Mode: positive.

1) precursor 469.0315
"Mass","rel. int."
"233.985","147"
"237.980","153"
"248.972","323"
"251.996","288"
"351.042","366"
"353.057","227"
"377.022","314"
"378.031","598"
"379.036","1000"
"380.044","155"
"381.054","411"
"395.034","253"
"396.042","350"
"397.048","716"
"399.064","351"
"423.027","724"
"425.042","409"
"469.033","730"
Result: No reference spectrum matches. No confident formula. Precursor loses CO2 to 425.042, CH2O2 to 423.027. Retention time: 1.3 min.

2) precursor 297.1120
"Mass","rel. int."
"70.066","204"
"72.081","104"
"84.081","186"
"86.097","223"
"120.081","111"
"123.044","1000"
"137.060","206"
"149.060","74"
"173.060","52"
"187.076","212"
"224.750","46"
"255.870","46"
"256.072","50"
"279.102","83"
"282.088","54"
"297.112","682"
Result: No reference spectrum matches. No confident formula. By mass alone: 137.060 C8H9O2+, 123.044 C7H7O2+, 120.081 C8H10N+, 86.097 C5H12N+, 84.081 C5H10N+, 72.081 C4H10N+, 70.066 C4H8N+. Possible markers: 86.097 (leucine or isoleucine immonium), 84.081 (lysine or pipecolate immonium), 70.066 (proline immonium). Retention time: 2.2 min.

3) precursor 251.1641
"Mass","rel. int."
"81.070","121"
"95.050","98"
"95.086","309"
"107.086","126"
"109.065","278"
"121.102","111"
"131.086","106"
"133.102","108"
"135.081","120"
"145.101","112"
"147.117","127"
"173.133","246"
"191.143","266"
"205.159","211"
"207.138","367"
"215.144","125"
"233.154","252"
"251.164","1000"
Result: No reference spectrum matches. No confident formula. Precursor loses H2O to 233.154, 2 H2O to 215.144, CH2O2 to 205.159, C2H4O2 to 191.143. By mass alone: 173.133 C13H17+, 147.117 C11H15+, 145.101 C11H13+, 135.081 C9H11O+, 133.102 C10H13+, 131.086 C10H11+, 121.102 C9H13+, 109.065 C7H9O+, 107.086 C8H11+, 95.086 C7H11+, 95.050 C6H7O+, 81.070 C6H9+. Retention time: 2.2 min.

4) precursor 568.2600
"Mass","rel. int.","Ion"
"81.034","101","C5H5O+"
"83.049","148","C5H7O+"
"85.065","107","C5H9O+"
"97.029","673","C5H5O2+"
"110.072","70",""
"113.060","1000","C6H9O2+"
"126.055","499","C6H8NO2+"
"129.055","144","C6H9O3+"
"138.055","954","C7H8NO2+"
"165.903","70",""
"168.066","562","C8H10NO3+"
"171.067","104",""
"185.811","73",""
"186.076","423","C8H12NO4+"
"189.076","122","C8H13O5+"
"204.086","771","C8H14NO5+"
"205.091","86",""
"338.313","76",""
Result: Best ion formula, uncertain: C24H42NO14+. Likely class: Organooxygen compounds. Confidence 0.87. Retention time: 0.4 min.

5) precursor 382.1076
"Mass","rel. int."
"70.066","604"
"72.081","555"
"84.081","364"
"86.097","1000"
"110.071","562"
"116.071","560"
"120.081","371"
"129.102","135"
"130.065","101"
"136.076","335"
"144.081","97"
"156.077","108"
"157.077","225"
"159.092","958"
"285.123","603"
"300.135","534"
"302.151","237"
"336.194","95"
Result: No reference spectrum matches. Candidate ion formulas, none certain: C16H20N3O6S+, score 0.16. Precursor loses SO3 to 302.151. By mass alone: 159.092 C10H11N2+, 157.077 C10H9N2+, 156.077 C6H10N3O2+, 144.081 C10H10N+, 136.076 C8H10NO+, 130.065 C9H8N+, 129.102 C6H13N2O+, 120.081 C8H10N+, 116.071 C5H10NO2+, 110.071 C5H8N3+, 86.097 C5H12N+, 84.081 C5H10N+, 72.081 C4H10N+, 70.066 C4H8N+. Possible markers: 159.092 (tryptophan immonium), 136.076 (tyrosine immonium), 120.081 (phenylalanine immonium). Retention time: 2.4 min.

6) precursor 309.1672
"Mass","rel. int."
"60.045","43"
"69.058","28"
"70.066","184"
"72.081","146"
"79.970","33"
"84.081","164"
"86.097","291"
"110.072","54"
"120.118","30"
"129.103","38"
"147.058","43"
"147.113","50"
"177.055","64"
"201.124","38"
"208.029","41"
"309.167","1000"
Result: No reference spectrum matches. Candidate ion formulas, none certain: C13H21N6O3+, score 0.26. By mass alone: 147.113 C6H15N2O2+, 129.103 C6H13N2O+, 110.072 C5H8N3+, 86.097 C5H12N+, 84.081 C5H10N+, 72.081 C4H10N+, 70.066 C4H8N+, 60.045 C2H6NO+. Possible markers: 110.072 (histidine immonium), 86.097 (leucine or isoleucine immonium), 84.081 (lysine or pipecolate immonium). Retention time: 2.2 min.

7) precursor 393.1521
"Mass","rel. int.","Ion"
"70.066","690","C4H8N+"
"72.081","969","C4H10N+"
"84.045","61","C4H6NO+"
"84.081","228","C5H10N+"
"86.097","1000","C5H12N+"
"110.072","139","C5H8N3+"
"117.103","84","C5H13N2O+"
"120.081","178","C8H10N+"
"129.102","197","C6H13N2O+"
"136.076","94","C8H10NO+"
"147.113","93","C6H15N2O2+"
"185.165","94",""
"216.088","420","C10H10N5O+"
"228.135","86","C10H18N3O3+"
"240.088","89",""
"279.136","63","C15H15N6+"
"300.109","411","C14H14N5O3+ loss of C2H7NO3"
"337.169","72",""
Result: Tentatively COC(=O)NC(C(=O)OC)C(O)Cc1c(C)nc2n(C)c3nc[nH]c3c(=O)n12 (C16H20N6O6, [M+H]+). A better scan would help confirm this. Confidence 0.58. Retention time: 2.4 min.
Possible structures for C16H20N6O6 [M+H]+ (probability): 58% COC(=O)NC(C(=O)OC)C(O)Cc1c(C)nc2n(C)c3nc[nH]c3c(=O)n12 | 42% not listed

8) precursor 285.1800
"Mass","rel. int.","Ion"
"70.066","193","C4H8N+"
"72.081","36",""
"73.931","32",""
"84.045","56","C4H6NO+"
"84.081","292","C5H10N+"
"86.097","240","C5H12N+"
"98.060","63","C5H8NO+"
"110.072","72",""
"126.091","1000","C7H12NO+"
"128.107","84","C7H14NO+"
"239.177","266","C13H23N2O2+ loss of CH2O2"
"253.304","35",""
"285.181","538","C14H25N2O4+ precursor"
Result: Ion C14H25N2O4+, likely [M+H]+ of C14H24N2O4; structure open. Likely class: Carboxylic acids and derivatives. Confidence 0.85. Retention time: 0.6 min.
Possible structures for C14H24N2O4 [M+H]+ (probability): 15% CCC(C)C(NC(=O)C1CCCN(C(C)=O)C1)C(=O)O | 85% not listed

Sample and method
Sample origin: Mus musculus
Instrument: Q Exactive
Sample: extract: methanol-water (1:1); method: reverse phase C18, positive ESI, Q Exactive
Study: ABX 3D Mouse Plates 1-16
MassIVE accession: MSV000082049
